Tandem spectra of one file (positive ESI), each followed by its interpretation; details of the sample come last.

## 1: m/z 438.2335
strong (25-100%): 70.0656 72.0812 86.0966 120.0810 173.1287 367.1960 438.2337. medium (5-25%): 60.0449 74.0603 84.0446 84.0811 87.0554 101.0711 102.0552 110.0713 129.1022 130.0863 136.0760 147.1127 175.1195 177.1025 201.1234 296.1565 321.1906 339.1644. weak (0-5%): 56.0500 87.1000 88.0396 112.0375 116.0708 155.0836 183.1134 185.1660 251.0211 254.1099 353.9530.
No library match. No formula scored well. By mass alone: 173.1287 C8H17N2O2+, 147.1127 C6H15N2O2+, 136.0760 C8H10NO+, 130.0863 C6H12NO2+, 120.0810 C8H10N+, 116.0708 C5H10NO2+, 110.0713 C5H8N3+, 102.0552 C4H8NO2+, 101.0711 C4H9N2O+, 87.0554 C3H7N2O+, 86.0966 C5H12N+, 84.0811 C5H10N+, 84.0446 C4H6NO+, 74.0603 C3H8NO+, 72.0812 C4H10N+, 70.0656 C4H8N+, 60.0449 C2H6NO+. Commonly read as 136.0760 (tyrosine immonium), 120.0810 (phenylalanine immonium), 110.0713 (histidine immonium), though other structures fit. RT 58 s.

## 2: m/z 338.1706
strong (25-100%): 74.0604 [C3H8NO+] 86.0967 [C5H12N+] 120.0810 [C8H10N+] 145.0974 [C6H13N2O2+] 166.0867 [C9H12NO2+] 173.0922 [C7H13N2O3+]. medium (5-25%): 70.0656 [C4H8N+] 72.0812 [C4H10N+] 84.0446 [C4H6NO+] 84.0811 [C5H10N+] 100.0757 [C5H10NO+] 101.0712 [C4H9N2O+] 110.0715 [C5H8N3+] 127.0866 [C6H11N2O+] 129.1026 136.0759 [C8H10NO+] 147.1129 [C6H15N2O2+] 237.1249 282.0274 338.1703 [C16H24N3O5+ (precursor)]. weak (0-5%): 56.0501 [C3H6N+] 102.0552 [C4H8NO2+] 124.0872 130.0870 170.0934 264.0193.
[M+H]+ of C16H23N3O5; a weak lead is Thr-Ala-Phe, CC(NC(=O)C(N)C(C)O)C(=O)NC(Cc1ccccc1)C(=O)O or something close to it. RT 90 s.
Structure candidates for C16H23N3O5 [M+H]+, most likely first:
  Thr-Ala-Phe, CC(NC(=O)C(N)C(C)O)C(=O)NC(Cc1ccccc1)C(=O)O, p=0.27
  Ala-Thr-Phe, CC(N)C(=O)NC(C(=O)NC(Cc1ccccc1)C(=O)O)C(C)O, p=0.05
  not listed, p=0.68

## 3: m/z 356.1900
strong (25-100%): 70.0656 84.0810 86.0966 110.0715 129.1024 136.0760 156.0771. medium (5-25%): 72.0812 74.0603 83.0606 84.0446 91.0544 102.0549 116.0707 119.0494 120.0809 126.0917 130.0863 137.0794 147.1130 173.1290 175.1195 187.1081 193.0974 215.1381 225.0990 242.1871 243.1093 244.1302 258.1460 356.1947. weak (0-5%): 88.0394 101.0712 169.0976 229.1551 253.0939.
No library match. No formula scored well. By mass alone: 173.1290 C8H17N2O2+, 156.0771 C6H10N3O2+, 147.1130 C6H15N2O2+, 136.0760 C8H10NO+, 130.0863 C6H12NO2+, 126.0917 C7H12NO+, 120.0809 C8H10N+, 116.0707 C5H10NO2+, 110.0715 C5H8N3+, 102.0549 C4H8NO2+, 91.0544 C7H7+, 86.0966 C5H12N+, 84.0810 C5H10N+, 84.0446 C4H6NO+, 83.0606 C4H7N2+, 74.0603 C3H8NO+, 72.0812 C4H10N+, 70.0656 C4H8N+. Commonly read as 136.0760 (tyrosine immonium), 110.0715 (histidine immonium), 86.0966 (leucine or isoleucine immonium), though other structures fit. RT 36 s.

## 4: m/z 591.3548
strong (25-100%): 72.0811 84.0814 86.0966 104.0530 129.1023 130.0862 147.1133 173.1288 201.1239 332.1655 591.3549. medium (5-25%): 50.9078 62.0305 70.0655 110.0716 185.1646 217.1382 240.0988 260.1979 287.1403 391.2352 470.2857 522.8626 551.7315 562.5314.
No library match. No formula scored well. By mass alone: 173.1288 C8H17N2O2+, 147.1133 C6H15N2O2+, 130.0862 C6H12NO2+, 110.0716 C5H8N3+, 86.0966 C5H12N+, 84.0814 C5H10N+, 72.0811 C4H10N+, 70.0655 C4H8N+. Commonly read as 86.0966 (leucine or isoleucine immonium), 84.0814 (lysine or pipecolate immonium), 70.0655 (proline immonium), though other structures fit. RT 99 s.

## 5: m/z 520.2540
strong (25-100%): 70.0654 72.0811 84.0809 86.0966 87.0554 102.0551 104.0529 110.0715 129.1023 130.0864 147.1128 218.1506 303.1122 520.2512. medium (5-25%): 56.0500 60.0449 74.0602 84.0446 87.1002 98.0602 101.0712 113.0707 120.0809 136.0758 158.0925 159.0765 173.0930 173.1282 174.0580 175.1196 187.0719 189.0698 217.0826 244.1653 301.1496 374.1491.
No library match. No formula scored well. By mass alone: 159.0765 C6H11N2O3+, 158.0925 C6H12N3O2+, 147.1128 C6H15N2O2+, 136.0758 C8H10NO+, 130.0864 C6H12NO2+, 120.0809 C8H10N+, 113.0707 C5H9N2O+, 110.0715 C5H8N3+, 102.0551 C4H8NO2+, 101.0712 C4H9N2O+, 98.0602 C5H8NO+, 87.0554 C3H7N2O+, 86.0966 C5H12N+, 84.0809 C5H10N+, 84.0446 C4H6NO+, 74.0602 C3H8NO+, 72.0811 C4H10N+, 70.0654 C4H8N+, 60.0449 C2H6NO+, 56.0500 C3H6N+. Commonly read as 136.0758 (tyrosine immonium), 120.0809 (phenylalanine immonium), 110.0715 (histidine immonium), though other structures fit. RT 40 s.

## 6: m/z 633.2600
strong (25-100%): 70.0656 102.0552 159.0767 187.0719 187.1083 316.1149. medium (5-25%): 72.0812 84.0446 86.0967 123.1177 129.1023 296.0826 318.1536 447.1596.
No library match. Candidate ion formulas, none certain: C26H41N4O14+ 0.16. By mass alone: 159.0767 C6H11N2O3+, 123.1177 C9H15+, 102.0552 C4H8NO2+, 86.0967 C5H12N+, 84.0446 C4H6NO+, 72.0812 C4H10N+, 70.0656 C4H8N+. Commonly read as 70.0656 (proline immonium), though other structures fit. RT 105 s.

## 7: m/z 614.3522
strong (25-100%): 70.0655 [C4H8N+] 244.1291 [C10H18N3O4+]. medium (5-25%): 72.0812 [C4H10N+] 143.1183 [C7H15N2O+] 147.0772 [C5H11N2O3+] 171.1128 [C8H15N2O2+] 254.1513 313.1481 456.5279. weak (0-5%): 85.1088 106.0657 [C7H8N+].
Likely formula C27H47N7O9 ([M+H]+, ion C27H48N7O9+). RT 85 s.

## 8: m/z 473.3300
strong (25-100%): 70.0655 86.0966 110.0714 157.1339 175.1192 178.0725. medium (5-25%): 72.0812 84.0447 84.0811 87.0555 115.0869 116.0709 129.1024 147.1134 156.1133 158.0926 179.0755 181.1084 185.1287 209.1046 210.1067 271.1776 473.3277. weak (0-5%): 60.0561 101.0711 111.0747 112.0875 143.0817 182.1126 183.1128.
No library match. No formula scored well. By mass alone: 158.0926 C6H12N3O2+, 157.1339 C8H17N2O+, 156.1133 C7H14N3O+, 147.1134 C6H15N2O2+, 116.0709 C5H10NO2+, 115.0869 C5H11N2O+, 110.0714 C5H8N3+, 87.0555 C3H7N2O+, 86.0966 C5H12N+, 84.0811 C5H10N+, 84.0447 C4H6NO+, 72.0812 C4H10N+, 70.0655 C4H8N+. Commonly read as 110.0714 (histidine immonium), 86.0966 (leucine or isoleucine immonium), 84.0811 (lysine or pipecolate immonium), though other structures fit. RT 64 s.

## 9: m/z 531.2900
strong (25-100%): 70.0655 [C4H8N+] 72.0811 [C4H10N+] 86.0966 [C5H12N+] 158.0927 [C6H12N3O2+] 175.1193 [C6H15N4O2+] 201.1235 [C9H17N2O3+] 229.1185 [C10H17N2O4+] 531.2883 [C21H39N8O8+ (precursor)]. medium (5-25%): 60.0561 74.0605 [C3H8NO+] 84.0446 [C4H6NO+] 84.0810 [C5H10N+] 87.0553 [C3H7N2O+] 88.0395 [C3H6NO2+] 101.0711 [C4H9N2O+] 102.0552 [C4H8NO2+] 110.0714 [C5H8N3+] 112.0871 [C5H10N3+] 115.0869 [C5H11N2O+] 116.0708 [C5H10NO2+] 120.0809 [C8H10N+] 129.1024 130.0861 [C6H12NO2+] 136.0759 [C8H10NO+] 143.1179 [C7H15N2O+] 147.1128 [C6H15N2O2+] 157.1339 [C8H17N2O+] 172.1084 [C7H14N3O2+] 173.0923 [C7H13N2O3+] 183.1126 [C9H15N2O2+] 187.1079 [C8H15N2O3+] 215.1138 [C8H15N4O3+] 229.1530 286.1507 288.2029 [C12H26N5O3+] 416.2619 [C17H34N7O5+].
Ion formula probably C21H39N8O8+. RT 135 s.

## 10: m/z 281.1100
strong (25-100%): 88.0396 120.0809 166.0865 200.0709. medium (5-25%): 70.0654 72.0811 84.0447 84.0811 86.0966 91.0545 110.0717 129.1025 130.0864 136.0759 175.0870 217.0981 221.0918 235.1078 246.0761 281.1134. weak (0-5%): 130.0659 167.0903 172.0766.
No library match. No formula scored well. By mass alone: 136.0759 C8H10NO+, 130.0864 C6H12NO2+, 120.0809 C8H10N+, 91.0545 C7H7+, 88.0396 C3H6NO2+, 86.0966 C5H12N+, 84.0811 C5H10N+, 84.0447 C4H6NO+, 72.0811 C4H10N+, 70.0654 C4H8N+. Commonly read as 120.0809 (phenylalanine immonium), 86.0966 (leucine or isoleucine immonium), 70.0654 (proline immonium), though other structures fit. RT 59 s.

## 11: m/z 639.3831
strong (25-100%): 70.0656 [C4H8N+] 141.1027 [C7H13N2O+] 169.0978 [C8H13N2O2+] 244.1653 [C11H22N3O3+]. medium (5-25%): 84.0808 [C5H10N+] 86.0966 [C5H12N+] 129.1025 130.0877 147.1133 [C6H15N2O2+] 183.1491 [C10H19N2O+] 198.8301 211.1442 [C11H19N2O2+] 264.1711 [C14H22N3O2+] 325.1865 358.2118 396.2223 639.3911. weak (0-5%): 62.0196 63.9090.
[M+H]+ of C29H50N8O8; a weak lead is CC(C)CC(NC(=O)C1CCCN1C(=O)C(C)N)C(=O)NC(CC(N)=O)C(=O)N1CCCC1C(=O)NC(CCCCN)C(=O)O or something close to it. RT 91 s.
Structure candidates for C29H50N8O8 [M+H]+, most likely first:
  CC(C)CC(NC(=O)C1CCCN1C(=O)C(C)N)C(=O)NC(CC(N)=O)C(=O)N1CCCC1C(=O)NC(CCCCN)C(=O)O, p=0.28
  not listed, p=0.72

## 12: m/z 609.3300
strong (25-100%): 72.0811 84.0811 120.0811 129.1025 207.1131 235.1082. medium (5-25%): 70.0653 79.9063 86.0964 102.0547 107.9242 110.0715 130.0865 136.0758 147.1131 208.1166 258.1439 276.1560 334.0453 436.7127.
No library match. No formula scored well. By mass alone: 147.1131 C6H15N2O2+, 136.0758 C8H10NO+, 130.0865 C6H12NO2+, 120.0811 C8H10N+, 110.0715 C5H8N3+, 102.0547 C4H8NO2+, 86.0964 C5H12N+, 84.0811 C5H10N+, 72.0811 C4H10N+, 70.0653 C4H8N+. Commonly read as 120.0811 (phenylalanine immonium), 84.0811 (lysine or pipecolate immonium), 70.0653 (proline immonium), though other structures fit. RT 49 s.

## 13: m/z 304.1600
strong (25-100%): 70.0655 [C4H8N+] 72.0811 [C4H10N+] 74.0603 [C3H8NO+] 84.0445 [C4H6NO+] 84.0810 [C5H10N+] 86.0966 [C5H12N+] 110.0714 [C5H8N3+] 120.0810 [C8H10N+] 121.0843 129.1026 130.0863 [C6H12NO2+] 147.1138 [C6H15N2O2+] 175.1193 [C6H15N4O2+] 304.1628 [C11H22N5O5+ (precursor)]. medium (5-25%): 56.0500 [C3H6N+] 60.0559 88.0394 [C3H6NO2+] 104.0530 116.0707 [C5H10NO2+] 129.0663 [C5H9N2O2+] 153.0668 [C7H9N2O2+] 156.0772 [C6H10N3O2+] 171.0773 [C7H11N2O3+] 189.0871 [C7H13N2O4+] 195.0881 [C8H11N4O2+] 196.1203 [C8H14N5O+] 217.1342 245.1286.
Likely formula C11H21N5O5 ([M+H]+, ion C11H22N5O5+). RT 85 s.

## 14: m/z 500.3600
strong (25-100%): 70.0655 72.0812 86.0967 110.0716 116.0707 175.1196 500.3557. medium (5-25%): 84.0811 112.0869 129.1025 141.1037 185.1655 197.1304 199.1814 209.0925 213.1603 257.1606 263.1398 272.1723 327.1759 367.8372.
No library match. Candidate ion formulas, none certain: C28H46N5O3+ 0.09. By mass alone: 116.0707 C5H10NO2+, 112.0869 C5H10N3+, 110.0716 C5H8N3+, 86.0967 C5H12N+, 84.0811 C5H10N+, 72.0812 C4H10N+, 70.0655 C4H8N+. Commonly read as 110.0716 (histidine immonium), 86.0967 (leucine or isoleucine immonium), 70.0655 (proline immonium), though other structures fit. RT 98 s.

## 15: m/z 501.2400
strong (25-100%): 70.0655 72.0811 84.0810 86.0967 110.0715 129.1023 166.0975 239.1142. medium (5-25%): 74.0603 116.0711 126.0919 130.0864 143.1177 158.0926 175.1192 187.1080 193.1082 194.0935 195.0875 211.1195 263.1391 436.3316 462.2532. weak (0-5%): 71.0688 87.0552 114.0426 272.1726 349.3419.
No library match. Candidate ion formulas, none certain: C18H37N4O12+ 0.42. By mass alone: 166.0975 C8H12N3O+, 158.0926 C6H12N3O2+, 130.0864 C6H12NO2+, 126.0919 C7H12NO+, 116.0711 C5H10NO2+, 110.0715 C5H8N3+, 86.0967 C5H12N+, 84.0810 C5H10N+, 74.0603 C3H8NO+, 72.0811 C4H10N+, 70.0655 C4H8N+. Commonly read as 110.0715 (histidine immonium), 86.0967 (leucine or isoleucine immonium), 84.0810 (lysine or pipecolate immonium), though other structures fit. RT 103 s.

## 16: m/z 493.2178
strong (25-100%): 70.0656 [C4H8N+] 72.0812 [C4H10N+] 86.0966 [C5H12N+] 110.0714 [C5H8N3+] 120.0810 [C8H10N+] 129.1028 249.0963 [C9H14N4NaO3+] 316.1754 [C14H23N5NaO2+] 362.1788 [C15H25N5NaO4+] 493.2221 [C20H34N6NaO5S+ (precursor)]. medium (5-25%): 71.9128 74.0605 [C3H8NO+] 84.0813 [C5H10N+] 101.0708 [C4H9N2O+] 112.0370 [C3H7NNaO2+] 130.0494 [C5H8NO3+] 132.0535 [C5H7N3Na+] 136.0763 [C8H10NO+] 175.1187 [C6H15N4O2+] 256.1740 377.9332.
Likely formula C20H34N6O5S ([M+Na]+, ion C20H34N6NaO5S+). RT 62 s.
Structure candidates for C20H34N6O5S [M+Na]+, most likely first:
  CCC(C)C(NC(=O)C(C)NC(=O)C(N)Cc1cnc[nH]1)C(=O)NC(CCSC)C(=O)O (in silico), p=0.07
  CSCCC(NC(=O)C(CC(C)C)NC(=O)C(C)NC(=O)C(N)Cc1cnc[nH]1)C(=O)O (in silico), p=0.04
  not listed, p=0.89

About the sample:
Organism: Mus musculus
Mass spectrometer: Q Exactive
Preparation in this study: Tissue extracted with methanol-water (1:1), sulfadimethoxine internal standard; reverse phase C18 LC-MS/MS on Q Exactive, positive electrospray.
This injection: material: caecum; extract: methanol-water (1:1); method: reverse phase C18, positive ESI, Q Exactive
Dataset: ABX 3D Mouse Plates 1-16
Keywords: 3DMouse
Accession: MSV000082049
